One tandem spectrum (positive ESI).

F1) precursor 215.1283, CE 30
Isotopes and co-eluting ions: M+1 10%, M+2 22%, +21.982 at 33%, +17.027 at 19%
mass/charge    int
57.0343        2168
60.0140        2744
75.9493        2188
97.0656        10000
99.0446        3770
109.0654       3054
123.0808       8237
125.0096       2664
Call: Peaks explained: 123.0808 C8H11O+, 109.0654 C7H9O+, 99.0446 C5H7O2+, 97.0656 C6H9O+. Tentative composition C11H19O4+. Confidence 0.53. It comes off at 207 s.

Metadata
Organism or sample type: Homo sapiens
Mass spectrometer: Thermo Q Exactive Orbitrap
This injection: method: positive ion mode, C18 reversed phase; strain: A375; material: melanoma cells; extract: methanol; chromatography: Reversed phase; Phenomenex Kinetex C18 (30 x 2.1mm,1.7 um)
Project: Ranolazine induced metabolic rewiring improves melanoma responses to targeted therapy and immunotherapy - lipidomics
